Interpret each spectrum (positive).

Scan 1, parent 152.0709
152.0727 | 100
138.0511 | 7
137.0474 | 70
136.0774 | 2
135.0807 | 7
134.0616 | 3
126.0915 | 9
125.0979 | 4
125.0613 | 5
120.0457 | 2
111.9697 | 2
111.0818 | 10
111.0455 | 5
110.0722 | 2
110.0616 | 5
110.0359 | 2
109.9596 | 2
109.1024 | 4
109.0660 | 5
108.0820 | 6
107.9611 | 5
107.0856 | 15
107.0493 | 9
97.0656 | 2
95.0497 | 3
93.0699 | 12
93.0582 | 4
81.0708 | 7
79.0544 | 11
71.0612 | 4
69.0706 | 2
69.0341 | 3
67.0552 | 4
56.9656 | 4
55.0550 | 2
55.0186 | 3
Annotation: Mass differences fit CH3NO to 107.0493. Candidate ion formulas, none certain: C8H10NO2+ (43% of fragment height). If right, neutral C8H9NO2, [M+H]+. Assuming C8H10NO2+: fragment formulas: 109.0660 C7H9O+, 108.0820 C7H10N+, 107.0493 C7H7O+, 95.0497 C6H7O+, 93.0699 C7H9+, 81.0708 C6H9+, 79.0544 C6H7+, 69.0341 C4H5O+, 67.0552 C5H7+, 55.0186 C3H3O+. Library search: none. RT 2.3 min.

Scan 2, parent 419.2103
264.0695 | 23
260.1423 | 10
252.1365 | 12
219.1339 | 33 C9H19N2O4+
215.1391 | 19 C10H19N2O3+
215.1037 | 18 C9H15N2O4+
205.1217 | 49 C13H17O2+
201.1235 | 35 C9H17N2O3+
201.0897 | 11
189.0899 | 12
187.1079 | 90 C8H15N2O3+
187.0906 | 14
173.1313 | 17 C13H17+
173.0945 | 10 C10H11N3+•
159.1149 | 27
159.0938 | 45
159.0789 | 15 C9H9N3+•
132.1038 | 18
132.0827 | 13
130.0882 | 12
130.0515 | 12 C8H6N2+•
129.1040 | 18
127.0883 | 11
126.0566 | 15
120.0809 | 93 C8H10N+
118.0863 | 26 C5H12NO2+
116.0706 | 25 C5H10NO2+
110.0713 | 37 C5H8N3+
102.0550 | 19 C4H8NO2+
86.0965 | 100 C5H12N+
84.0809 | 27 C5H10N+
84.0445 | 36 C4H6NO+
74.0603 | 32 C3H8NO+
72.0810 | 75 C4H10N+
70.0654 | 70 C4H8N+
60.0448 | 33 C2H6NO+
Annotation: Likely formula C17H30N4O8 ([M+H]+, ion C17H31N4O8+). RT 1.6 min.

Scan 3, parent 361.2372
361.2369 | 100 C22H33O4+ precursor
345.1751 | 17
343.2322 | 19
325.2214 | 22
298.1957 | 11
297.2207 | 37 C21H29O+
283.1680 | 17 C19H23O2+
270.1981 | 13 C19H26O+•
269.1895 | 50 C19H25O+
253.1987 | 10
251.1831 | 12
237.1671 | 14
175.1145 | 13
171.1192 | 12
167.0703 | 35 C9H11O3+
166.0887 | 15
161.1344 | 10
159.1169 | 20 C12H15+
157.1033 | 15
149.0982 | 10
147.1172 | 21 C11H15+
145.1013 | 17 C11H13+
135.1169 | 16 C10H15+
133.1015 | 25 C10H13+
131.0858 | 14 C10H11+
126.0222 | 16
121.1016 | 25 C9H13+
119.0855 | 16 C9H11+
111.0820 | 11
109.1014 | 18 C8H13+
107.0867 | 23 C8H11+
105.0711 | 13
95.0855 | 28 C7H11+
93.0698 | 20 C7H9+
81.0700 | 26 C6H9+
67.0552 | 11 C5H7+
Annotation: Likely formula C22H32O4 ([M+H]+, ion C22H33O4+). RT 3.8 min.
Structure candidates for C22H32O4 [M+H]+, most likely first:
CC(C(=O)O)C1CCC2C3CCC4CC5CCC4(C)C3(O5)C(=O)CC12C: 9%
CC(C(=O)O)C1CCC2C3CCC4CC(=O)CCC4(C)C3C(=O)CC12C: 4%
CC(C(=O)O)C1CCC2C3CC(=O)C4CC(=O)CCC4(C)C3CCC12C (in silico): 3%
none of these: 84%

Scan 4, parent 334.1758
316.0351 | 12
245.1310 | 20 C11H21N2O2S+
237.0869 | 8
221.0947 | 9 C8H17N2O3S+
218.1425 | 12
217.1369 | 77 C10H21N2OS+
203.1423 | 11 C12H17N3+•
187.1465 | 11
175.1096 | 7
173.1291 | 17 C8H17N2O2+
173.0948 | 19
172.1156 | 32 C9H18NS+
147.1151 | 9
143.1196 | 9
136.0776 | 12
134.0828 | 8
132.1033 | 8
130.0864 | 17 C6H12NO2+
129.1035 | 11
123.0807 | 7 C8H11O+
120.0809 | 33 C8H10N+
116.0705 | 19 C5H10NO2+
110.0713 | 20 C5H8N3+
106.0509 | 10 C3H8NO3+
104.0529 | 41 C4H10NS+
102.0559 | 13 C4H8NO2+
88.0399 | 9 C3H6NO2+
86.0965 | 100 C5H12N+
85.0283 | 15 C4H5O2+
84.0808 | 26 C5H10N+
84.0444 | 24 C4H6NO+
74.0601 | 17 C3H8NO+
72.0810 | 41 C4H10N+
70.0654 | 77 C4H8N+
60.0448 | 18 C2H6NO+
56.0499 | 19 C3H6N+
Annotation: Likely formula C14H27N3O4S ([M+H]+, ion C14H28N3O4S+). RT 1.6 min.

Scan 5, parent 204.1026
204.1048 | 8
192.0293 | 10
188.0709 | 16 C11H10NO2+
186.0788 | 3
183.0240 | 19
177.1130 | 17
177.0932 | 4
176.1071 | 100 C11H14NO+
174.0187 | 52
165.0156 | 4
161.0835 | 10 C10H11NO+•
160.0232 | 3
159.1032 | 3
159.0931 | 3
148.0636 | 4
146.0601 | 12 C9H8NO+
144.0674 | 11
138.0551 | 22 C7H8NO2+
136.0620 | 14
134.0603 | 8 C8H8NO+
131.9761 | 5
126.0551 | 30 C6H8NO2+
123.0817 | 3
120.0807 | 7 C8H10N+
113.9639 | 8
112.0871 | 7
98.0610 | 3
96.0455 | 3
95.0855 | 5 C7H11+
86.0964 | 5
84.0808 | 5 C5H10N+
84.0444 | 19 C4H6NO+
70.0654 | 25 C4H8N+
69.0706 | 4
60.0448 | 6 C2H6NO+
56.9656 | 3
Annotation: Ion formula probably C12H14NO2+. RT 2.1 min.

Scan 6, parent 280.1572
263.1059 | 15
245.0956 | 7
235.1721 | 4
235.1433 | 7
234.1394 | 21
219.1154 | 4
206.1072 | 5
192.0893 | 9
177.0569 | 5 C7H13O3S+
156.0912 | 4
149.0598 | 9 C9H9O2+
149.0253 | 6
137.1342 | 4
134.0701 | 5
133.0649 | 100 C9H9O+
126.0220 | 63 C2H8NO3S+
121.1025 | 5
118.0746 | 10
117.0712 | 10
109.1024 | 5 C8H13+
107.0866 | 6 C8H11+
107.0502 | 7 C7H7O+
106.0734 | 12
105.0699 | 19 C8H9+
97.1020 | 4
95.0854 | 14 C7H11+
93.0707 | 7 C7H9+
92.0575 | 12
91.0541 | 21 C7H7+
85.1020 | 5 C6H13+
84.0816 | 6 C5H10N+
81.0699 | 16 C6H9+
71.0857 | 9 C5H11+
69.0707 | 5 C5H9+
67.0551 | 5 C5H7+
57.0703 | 7 C4H9+
Annotation: [M+H]+ of C12H25NO4S; probably Tau-C10:0, CCCCCCCCCC(=O)NCCS(=O)(=O)O or a near isomer. Class: Fatty Acyls. RT 3.8 min.
Structure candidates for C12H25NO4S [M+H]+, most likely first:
Tau-C10:0, CCCCCCCCCC(=O)NCCS(=O)(=O)O: 21%
none of these: 79%

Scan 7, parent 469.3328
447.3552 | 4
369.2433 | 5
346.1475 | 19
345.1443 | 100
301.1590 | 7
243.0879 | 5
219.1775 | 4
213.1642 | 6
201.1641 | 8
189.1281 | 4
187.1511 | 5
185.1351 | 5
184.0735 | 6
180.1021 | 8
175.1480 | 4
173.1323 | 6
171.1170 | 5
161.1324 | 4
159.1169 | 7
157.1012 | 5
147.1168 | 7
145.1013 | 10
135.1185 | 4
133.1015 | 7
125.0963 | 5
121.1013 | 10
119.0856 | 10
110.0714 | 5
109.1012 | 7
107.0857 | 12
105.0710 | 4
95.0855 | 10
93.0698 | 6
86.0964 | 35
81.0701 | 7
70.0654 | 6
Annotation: Small ions: 173.1323 C13H17+, 159.1169 C12H15+, 147.1168 C11H15+, 145.1013 C11H13+, 133.1015 C10H13+, 121.1013 C9H13+, 119.0856 C9H11+, 109.1012 C8H13+, 107.0857 C8H11+, 95.0855 C7H11+, 93.0698 C7H9+, 86.0964 C5H12N+, 81.0701 C6H9+, 70.0654 C4H8N+. No confident formula. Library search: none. RT 3.4 min.

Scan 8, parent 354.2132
354.2185 | 26
307.1694 | 14
250.1463 | 4
238.1408 | 11
237.1345 | 47 C11H17N4O2+
221.1684 | 13
212.1301 | 4
209.1402 | 51 C10H17N4O+
189.0876 | 17 C7H13N2O4+
166.0887 | 13
164.1207 | 14 C11H16O+•
164.1086 | 13
161.0942 | 12 C9H11N3+•
156.0765 | 16 C6H10N3O2+
143.0838 | 18
138.0674 | 5
136.0775 | 12
130.0875 | 4 C6H12NO2+
129.1032 | 5 C6H13N2O+
121.0857 | 8
120.0809 | 30 C8H10N+
116.0707 | 35 C5H10NO2+
112.0765 | 4
111.0754 | 4
110.0714 | 100 C5H8N3+
102.0559 | 4
98.0609 | 5 C5H8NO+
96.0451 | 4
88.0397 | 4
86.0966 | 23 C5H12N+
84.0811 | 16 C5H10N+
84.0446 | 15 C4H6NO+
74.0609 | 10 C3H8NO+
72.0810 | 37 C4H10N+
70.0654 | 41 C4H8N+
60.0452 | 5 C2H6NO+
Annotation: Likely formula C16H27N5O4 ([M+H]+, ion C16H28N5O4+). Class: Polypeptides. RT 1.3 min.
Structure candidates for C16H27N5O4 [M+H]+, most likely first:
CC(C)C(NC(=O)C(NC(=O)C(N)Cc1cnc[nH]1)C(C)C)C(=O)O: 30%
none of these: 70%

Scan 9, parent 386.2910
386.2900 | 100 C21H40NO5+ precursor
370.2459 | 11
369.2422 | 53
351.2319 | 14
333.2203 | 8
323.2368 | 16
311.1997 | 16
263.2003 | 11
209.1331 | 7 C16H17+
197.1328 | 7 C15H17+
183.1771 | 23
183.1172 | 7 C14H15+
173.0964 | 10 C12H13O+
165.1640 | 18 C12H21+
159.1171 | 6 C12H15+
155.0855 | 8 C12H11+
147.1172 | 7 C11H15+
145.1034 | 8
144.1020 | 7 C7H14NO2+
133.1016 | 6 C10H13+
126.0221 | 18
123.1184 | 14
121.1014 | 9 C9H13+
109.1012 | 59 C8H13+
109.0649 | 10 C7H9O+
107.0856 | 8 C8H11+
97.1011 | 9 C7H13+
97.0648 | 14 C6H9O+
95.0855 | 71 C7H11+
93.0709 | 8 C7H9+
85.0285 | 18 C4H5O2+
83.0856 | 25 C6H11+
81.0700 | 25 C6H9+
69.0707 | 7 C5H9+
67.0545 | 18 C5H7+
60.0812 | 18 C3H10N+
Annotation: Ion formula probably C21H40NO5+. RT 4.5 min.

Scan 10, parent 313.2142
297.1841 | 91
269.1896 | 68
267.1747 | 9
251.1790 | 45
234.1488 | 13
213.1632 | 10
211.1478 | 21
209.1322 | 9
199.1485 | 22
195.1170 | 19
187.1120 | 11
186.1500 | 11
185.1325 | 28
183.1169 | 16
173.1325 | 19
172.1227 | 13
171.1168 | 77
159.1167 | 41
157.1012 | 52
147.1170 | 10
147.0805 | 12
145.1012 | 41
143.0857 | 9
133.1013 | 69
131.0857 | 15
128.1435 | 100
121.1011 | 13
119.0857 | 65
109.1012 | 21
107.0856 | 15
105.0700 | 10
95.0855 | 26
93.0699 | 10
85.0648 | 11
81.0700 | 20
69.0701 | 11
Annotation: Small ions: 173.1325 C13H17+, 171.1168 C13H15+, 159.1167 C12H15+, 157.1012 C12H13+, 147.1170 C11H15+, 145.1012 C11H13+, 143.0857 C11H11+, 133.1013 C10H13+, 131.0857 C10H11+, 128.1435 C8H18N+, 121.1011 C9H13+, 119.0857 C9H11+, 109.1012 C8H13+, 107.0856 C8H11+, 105.0700 C8H9+, 95.0855 C7H11+, 93.0699 C7H9+, 81.0700 C6H9+, 69.0701 C5H9+. No confident formula. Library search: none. RT 4.0 min.

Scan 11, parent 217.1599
217.1591 | 47 C15H21O+ precursor
203.1463 | 4
201.1672 | 4
196.0934 | 33
175.1138 | 15
173.1341 | 6
172.9543 | 4
163.0771 | 5
162.1014 | 13
161.0960 | 100 C11H13O+
159.1184 | 5
157.1026 | 12
155.0721 | 6
149.1344 | 6
147.0820 | 8
145.1028 | 5
133.1024 | 5 C10H13+
131.0867 | 4
130.0332 | 6
121.1024 | 3
121.0658 | 5 C8H9O+
111.0447 | 4
109.1022 | 4
107.0870 | 4
105.0709 | 8 C8H9+
98.0614 | 4
95.0865 | 15 C7H11+
91.0545 | 5 C7H7+
83.0862 | 5 C6H11+
83.0498 | 4
81.0705 | 7 C6H9+
72.0814 | 5
67.0550 | 5 C5H7+
57.0705 | 4
56.9656 | 5
55.0549 | 4
Annotation: Ion formula probably C15H21O+. This scan alone may not settle the call. RT 4.6 min.

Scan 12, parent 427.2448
427.2455 | 100 C24H36NaO5+ precursor
411.2899 | 6
393.2865 | 2
374.2763 | 6
373.2738 | 10
372.2614 | 2
356.2666 | 3
355.2623 | 8
354.2506 | 2 C22H35NaO2+•
269.1902 | 2 C19H25O+
253.1956 | 2 C19H25+
229.1591 | 2 C16H21O+
225.1643 | 2 C17H21+
213.1644 | 2 C16H21+
211.1484 | 2 C16H19+
185.1325 | 2 C14H17+
171.1169 | 2 C13H15+
165.0913 | 2 C10H13O2+
161.1323 | 3 C12H17+
159.1188 | 4
157.1029 | 2
147.1171 | 2 C11H15+
145.1013 | 4 C11H13+
135.1173 | 2 C10H15+
133.1013 | 3 C10H13+
131.0856 | 2 C10H11+
123.0806 | 2 C8H11O+
121.1011 | 2 C9H13+
119.0856 | 3 C9H11+
113.0960 | 2 C7H13O+
109.1012 | 2 C8H13+
107.0855 | 4 C8H11+
101.0599 | 2 C5H9O2+
95.0855 | 4 C7H11+
93.0697 | 2 C7H9+
81.0699 | 3 C6H9+
Annotation: Likely formula C24H36O5 ([M+Na]+, ion C24H36NaO5+). RT 3.9 min.

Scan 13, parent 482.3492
466.2989 | 10
464.2928 | 13
430.3034 | 18
429.3004 | 54 C27H41O4+
412.2936 | 28
411.2899 | 71 C27H39O3+
339.2684 | 15 C24H35O+
321.2568 | 10 C24H33+
253.1950 | 20 C19H25+
215.1798 | 11 C16H23+
213.1638 | 12 C16H21+
201.1642 | 10 C15H21+
199.1516 | 9
185.1353 | 9
175.1483 | 14 C13H19+
173.1349 | 11
171.1192 | 10
161.1325 | 17 C12H17+
159.1168 | 17 C12H15+
149.1324 | 11 C11H17+
149.0963 | 22 C10H13O+
147.1170 | 21 C11H15+
145.1017 | 17 C11H13+
135.1173 | 18 C10H15+
133.1013 | 18 C10H13+
131.0872 | 9
126.0221 | 100
123.1183 | 10
121.1014 | 20 C9H13+
119.0856 | 13 C9H11+
109.1014 | 16 C8H13+
107.0854 | 17 C8H11+
105.0703 | 13 C8H9+
95.0855 | 28 C7H11+
93.0698 | 11 C7H9+
81.0700 | 21 C6H9+
Annotation: Ion formula probably C27H48NO6+. Class: Steroids and steroid derivatives. RT 4.7 min.

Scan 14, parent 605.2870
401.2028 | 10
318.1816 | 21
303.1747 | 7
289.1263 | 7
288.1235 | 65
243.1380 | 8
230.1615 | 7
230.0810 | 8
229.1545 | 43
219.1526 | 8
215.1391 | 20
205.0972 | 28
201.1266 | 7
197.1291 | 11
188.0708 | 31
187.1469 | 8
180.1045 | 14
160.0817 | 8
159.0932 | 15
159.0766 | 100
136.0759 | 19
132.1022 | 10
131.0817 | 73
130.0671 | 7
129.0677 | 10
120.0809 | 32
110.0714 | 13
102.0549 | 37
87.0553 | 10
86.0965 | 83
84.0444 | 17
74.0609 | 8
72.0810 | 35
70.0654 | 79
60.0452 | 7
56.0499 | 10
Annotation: Small ions: 120.0809 C8H10N+, 102.0549 C4H8NO2+, 87.0553 C3H7N2O+, 86.0965 C5H12N+, 84.0444 C4H6NO+, 74.0609 C3H8NO+, 72.0810 C4H10N+, 70.0654 C4H8N+, 60.0452 C2H6NO+, 56.0499 C3H6N+. No confident formula. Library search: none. RT 2.7 min.

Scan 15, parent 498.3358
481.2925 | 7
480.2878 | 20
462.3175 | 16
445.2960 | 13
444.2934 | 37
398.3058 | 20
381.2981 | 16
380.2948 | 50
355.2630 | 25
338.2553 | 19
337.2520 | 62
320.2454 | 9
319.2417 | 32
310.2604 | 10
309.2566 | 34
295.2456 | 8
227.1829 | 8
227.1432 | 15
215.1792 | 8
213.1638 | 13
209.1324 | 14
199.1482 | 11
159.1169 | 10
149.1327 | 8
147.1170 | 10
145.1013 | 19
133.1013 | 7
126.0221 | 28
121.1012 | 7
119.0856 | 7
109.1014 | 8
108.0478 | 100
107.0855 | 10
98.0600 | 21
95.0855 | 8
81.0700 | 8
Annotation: Mass differences fit 2 H2O to 462.3175. Small ions: 159.1169 C12H15+, 149.1327 C11H17+, 147.1170 C11H15+, 145.1013 C11H13+, 133.1013 C10H13+, 121.1012 C9H13+, 119.0856 C9H11+, 109.1014 C8H13+, 107.0855 C8H11+, 95.0855 C7H11+, 81.0700 C6H9+. No confident formula. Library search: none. RT 3.8 min.

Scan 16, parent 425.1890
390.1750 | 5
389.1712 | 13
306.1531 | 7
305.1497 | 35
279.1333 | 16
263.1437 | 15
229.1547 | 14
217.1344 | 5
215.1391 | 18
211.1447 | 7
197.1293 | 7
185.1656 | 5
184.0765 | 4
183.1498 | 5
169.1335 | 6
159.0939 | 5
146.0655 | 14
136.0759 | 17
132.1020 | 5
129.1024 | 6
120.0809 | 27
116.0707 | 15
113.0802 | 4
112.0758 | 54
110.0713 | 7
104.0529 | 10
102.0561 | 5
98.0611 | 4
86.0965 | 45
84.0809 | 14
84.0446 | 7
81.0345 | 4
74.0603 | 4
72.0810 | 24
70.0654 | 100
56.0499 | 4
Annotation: Mass differences fit C6H10O4 to 279.1333. Small ions: 120.0809 C8H10N+, 116.0707 C5H10NO2+, 86.0965 C5H12N+, 84.0809 C5H10N+, 84.0446 C4H6NO+, 72.0810 C4H10N+, 70.0654 C4H8N+. No confident formula. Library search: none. RT 2.4 min.

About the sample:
Source: Mus musculus
Instrument: Q-Exactive
Preparation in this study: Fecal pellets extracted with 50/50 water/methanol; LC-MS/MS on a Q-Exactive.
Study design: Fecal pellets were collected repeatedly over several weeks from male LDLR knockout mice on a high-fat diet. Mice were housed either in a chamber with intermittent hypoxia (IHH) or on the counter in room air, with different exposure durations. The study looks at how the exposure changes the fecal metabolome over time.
Run details: latitude and longitude as deposited: 32.84 N, 117.26 W; medium: high-fat diet; cage: 4; treatment: room air control; setting: On counter; dose: 8 weeks; extract: 50/50 water/methanol; time: collection 11; genotype: LDLR knockout; material: feces
Title: Mouse Fecal Metabolites
